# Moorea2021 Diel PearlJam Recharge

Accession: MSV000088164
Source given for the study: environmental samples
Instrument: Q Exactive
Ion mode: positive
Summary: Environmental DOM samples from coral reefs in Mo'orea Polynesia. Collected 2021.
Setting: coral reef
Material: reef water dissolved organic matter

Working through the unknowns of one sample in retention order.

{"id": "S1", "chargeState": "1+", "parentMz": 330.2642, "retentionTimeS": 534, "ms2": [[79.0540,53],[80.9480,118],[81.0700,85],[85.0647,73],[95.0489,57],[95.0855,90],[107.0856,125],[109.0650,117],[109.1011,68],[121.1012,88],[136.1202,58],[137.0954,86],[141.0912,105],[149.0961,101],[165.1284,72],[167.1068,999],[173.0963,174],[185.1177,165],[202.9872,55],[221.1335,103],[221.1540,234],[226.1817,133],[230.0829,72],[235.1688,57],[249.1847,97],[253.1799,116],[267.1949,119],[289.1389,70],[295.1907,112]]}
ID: C18H36NO4+; most likely C18H32O4 as [M+NH4]+. No structure assigned. Confidence 0.75.
Annotated peaks: 79.0540 = C6H7+; 81.0700 = C6H9+; 85.0647 = C5H9O+; 95.0489 = C6H7O+; 95.0855 = C7H11+; 107.0856 = C8H11+; 109.0650 = C7H9O+; 109.1011 = C8H13+; 121.1012 = C9H13+; 137.0954 = C9H13O+; 141.0912 = C8H13O2+; 149.0961 = C10H13O+; 165.1284 = C11H17O+; 167.1068 = C10H15O2+; 173.0963 = C12H13O+; 185.1177 = C10H17O3+; 235.1688 = C15H23O2+ (C3H13NO2 lost); 249.1847 = C16H25O2+ (C2H11NO2 lost); 253.1799 = C15H25O3+ (C3H11NO lost); 267.1949 = C16H27O3+ (C2H9NO lost)

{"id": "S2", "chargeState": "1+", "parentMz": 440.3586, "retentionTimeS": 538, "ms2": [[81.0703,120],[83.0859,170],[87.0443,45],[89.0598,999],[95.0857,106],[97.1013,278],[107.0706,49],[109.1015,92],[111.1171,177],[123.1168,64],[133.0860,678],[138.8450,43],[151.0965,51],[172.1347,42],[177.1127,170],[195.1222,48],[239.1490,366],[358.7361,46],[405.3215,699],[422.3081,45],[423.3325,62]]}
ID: C22H50NO7+; most likely C22H46O7 as [M+NH4]+. No structure assigned. Confidence 1.00.
Ranked candidates for C22H46O7 [M+NH4]+: 0.30 CCCCCCCCCCC(O)COCCOCCOCCOCCOCCO; 0.09 OCCCCCCCCCCCCOCCOCCOCCOCCOCCO; 0.61 not listed
Annotated peaks: 81.0703 = C6H9+; 83.0859 = C6H11+; 87.0443 = C4H7O2+; 89.0598 = C4H9O2+; 95.0857 = C7H11+; 97.1013 = C7H13+; 107.0706 = C4H11O3+; 109.1015 = C8H13+; 111.1171 = C8H15+; 123.1168 = C9H15+; 133.0860 = C6H13O3+; 151.0965 = C6H15O4+; 177.1127 = C8H17O4+; 195.1222 = C8H19O5+; 239.1490 = C10H23O6+; 405.3215 = C22H45O6+ (H2O + NH3 lost); 423.3325 = C22H47O7+ (NH3 lost)

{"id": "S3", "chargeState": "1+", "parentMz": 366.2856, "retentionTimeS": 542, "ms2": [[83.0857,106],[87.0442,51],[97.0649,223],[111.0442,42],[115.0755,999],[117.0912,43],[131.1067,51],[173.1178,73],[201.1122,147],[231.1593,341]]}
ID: C18H40NO6+; most likely C18H36O6 as [M+NH4]+. No structure assigned. Confidence 0.85.
Annotated peaks: 83.0857 = C6H11+; 87.0442 = C4H7O2+; 97.0649 = C6H9O+; 111.0442 = C6H7O2+; 115.0755 = C6H11O2+; 117.0912 = C6H13O2+; 131.1067 = C7H15O2+; 173.1178 = C9H17O3+; 201.1122 = C10H17O4+

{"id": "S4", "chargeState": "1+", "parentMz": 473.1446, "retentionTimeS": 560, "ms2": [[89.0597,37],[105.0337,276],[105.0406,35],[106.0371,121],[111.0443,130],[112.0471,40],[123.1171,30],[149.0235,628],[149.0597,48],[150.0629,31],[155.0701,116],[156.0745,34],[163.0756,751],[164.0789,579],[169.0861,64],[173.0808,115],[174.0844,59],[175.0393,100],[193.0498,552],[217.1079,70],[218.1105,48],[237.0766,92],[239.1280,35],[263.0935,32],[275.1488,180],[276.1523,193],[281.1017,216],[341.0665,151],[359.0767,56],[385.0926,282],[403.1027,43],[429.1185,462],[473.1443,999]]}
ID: Tentatively O=C1OCCOCCOC(=O)c2ccc(cc2)C(=O)OCCOCCOC(=O)c2ccc1cc2 or a related isomer (C24H24O10, [M+H]+). Likely class: Carboxylic acids and derivatives. Confidence 0.51.
Ranked candidates for C24H24O10 [M+H]+: 0.26 O=C1OCCOCCOC(=O)c2ccc(cc2)C(=O)OCCOCCOC(=O)c2ccc1cc2; 0.06 O=C1OCCOCCOC(=O)c2ccccc2C(=O)OCCOCCOC(=O)c2ccccc21; 0.68 not listed
Annotated peaks: 89.0597 = C4H9O2+; 105.0337 = C7H5O+; 111.0443 = C6H7O2+; 123.1171 = C9H15+; 149.0235 = C8H5O3+; 149.0597 = C9H9O2+; 155.0701 = C8H11O3+; 163.0756 = C10H11O2+; 169.0861 = C9H13O3+; 173.0808 = C8H13O4+; 175.0393 = C10H7O3+; 193.0498 = C10H9O4+; 217.1079 = C10H17O5+; 237.0766 = C12H13O5+; 239.1280 = C13H19O4+; 276.1523 = C20H20O+•; 281.1017 = C14H17O6+; 341.0665 = C18H13O7+; 359.0767 = C18H15O8+; 385.0926 = C20H17O8+ (C4H8O2 lost); 403.1027 = C20H19O9+ (C4H6O lost); 429.1185 = C22H21O9+ (C2H4O lost); 473.1443 = precursor

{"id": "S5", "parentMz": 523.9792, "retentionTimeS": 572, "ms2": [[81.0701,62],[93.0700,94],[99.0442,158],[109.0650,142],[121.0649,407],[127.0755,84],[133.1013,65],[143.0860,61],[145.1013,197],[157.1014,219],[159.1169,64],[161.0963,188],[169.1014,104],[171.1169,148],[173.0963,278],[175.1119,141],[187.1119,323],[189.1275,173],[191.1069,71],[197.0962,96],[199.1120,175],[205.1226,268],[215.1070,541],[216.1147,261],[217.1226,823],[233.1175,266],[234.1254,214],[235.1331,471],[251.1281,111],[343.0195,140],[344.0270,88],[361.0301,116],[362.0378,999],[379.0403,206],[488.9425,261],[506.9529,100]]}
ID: Ranked ion formulas (unconfirmed): C16H19BrN3O8S2+ 0.34. Neutral losses: H2O + NH3 to 488.9425. Fragments with one fitting formula: 171.1169 C13H15+, 169.1014 C13H13+, 159.1169 C12H15+, 157.1014 C12H13+, 145.1013 C11H13+, 143.0860 C11H11+, 133.1013 C10H13+, 127.0755 C7H11O2+, 121.0649 C8H9O+, 109.0650 C7H9O+, 99.0442 C5H7O2+, 93.0700 C7H9+, 81.0701 C6H9+.

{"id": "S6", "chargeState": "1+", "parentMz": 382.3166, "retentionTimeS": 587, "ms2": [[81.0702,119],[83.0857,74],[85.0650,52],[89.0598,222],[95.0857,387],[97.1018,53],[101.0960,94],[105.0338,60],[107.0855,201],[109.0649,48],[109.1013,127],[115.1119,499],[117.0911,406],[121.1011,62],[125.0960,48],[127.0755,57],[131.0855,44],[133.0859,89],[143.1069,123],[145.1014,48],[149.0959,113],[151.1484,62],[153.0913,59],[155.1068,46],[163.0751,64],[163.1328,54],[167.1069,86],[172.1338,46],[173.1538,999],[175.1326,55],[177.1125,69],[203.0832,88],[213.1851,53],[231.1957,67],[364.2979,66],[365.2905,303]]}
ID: C19H44NO6+; most likely C19H40O6 as [M+NH4]+. No structure assigned. Likely class: Organooxygen compounds. This scan alone may not settle the call. Confidence 0.91.
Annotated peaks: 81.0702 = C6H9+; 83.0857 = C6H11+; 85.0650 = C5H9O+; 89.0598 = C4H9O2+; 95.0857 = C7H11+; 97.1018 = C7H13+; 101.0960 = C6H13O+; 105.0338 = C7H5O+; 107.0855 = C8H11+; 109.0649 = C7H9O+; 109.1013 = C8H13+; 115.1119 = C7H15O+; 117.0911 = C6H13O2+; 121.1011 = C9H13+; 125.0960 = C8H13O+; 127.0755 = C7H11O2+; 131.0855 = C10H11+; 133.0859 = C6H13O3+; 143.1069 = C8H15O2+; 145.1014 = C11H13+; 149.0959 = C10H13O+; 151.1484 = C11H19+; 153.0913 = C9H13O2+; 155.1068 = C9H15O2+; 163.1328 = C8H19O3+; 167.1069 = C10H15O2+; 172.1338 = C9H18NO2+; 173.1538 = C10H21O2+; 175.1326 = C9H19O3+; 177.1125 = C8H17O4+; 365.2905 = C19H41O6+ (NH3 lost)

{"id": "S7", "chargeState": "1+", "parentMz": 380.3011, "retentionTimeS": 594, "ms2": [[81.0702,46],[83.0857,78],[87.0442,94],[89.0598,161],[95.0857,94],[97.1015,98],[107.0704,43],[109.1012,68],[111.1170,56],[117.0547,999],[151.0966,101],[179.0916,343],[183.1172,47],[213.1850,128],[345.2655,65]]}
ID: Best ion formula, uncertain: C19H42NO6+. Confidence 0.57.
Ranked candidates for C19H38O6 [M+NH4]+: 0.07 methyl 2-[2-[2-(2-decoxyethoxy)ethoxy]ethoxy]acetate, CCCCCCCCCCOCCOCCOCCOCC(=O)OC; 0.03 tert-butyl 3-[2-[2-(2-hexoxyethoxy)ethoxy]ethoxy]propanoate, CCCCCCOCCOCCOCCOCCC(=O)OC(C)(C)C; 0.90 not listed
Annotated peaks: 81.0702 = C6H9+; 83.0857 = C6H11+; 87.0442 = C4H7O2+; 89.0598 = C4H9O2+; 95.0857 = C7H11+; 97.1015 = C7H13+; 107.0704 = C4H11O3+; 109.1012 = C8H13+; 111.1170 = C8H15+; 117.0547 = C5H9O3+; 151.0966 = C6H15O4+; 179.0916 = C7H15O5+; 183.1172 = C14H15+

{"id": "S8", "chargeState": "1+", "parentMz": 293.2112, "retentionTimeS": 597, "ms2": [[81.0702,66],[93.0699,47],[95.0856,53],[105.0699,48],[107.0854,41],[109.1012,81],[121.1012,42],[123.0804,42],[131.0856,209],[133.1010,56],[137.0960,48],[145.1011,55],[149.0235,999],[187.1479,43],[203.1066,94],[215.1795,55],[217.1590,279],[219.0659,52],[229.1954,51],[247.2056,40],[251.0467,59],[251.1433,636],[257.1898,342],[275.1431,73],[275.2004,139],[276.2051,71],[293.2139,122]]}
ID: C18H29O3+; most likely C18H28O3 as [M+H]+. No structure assigned.
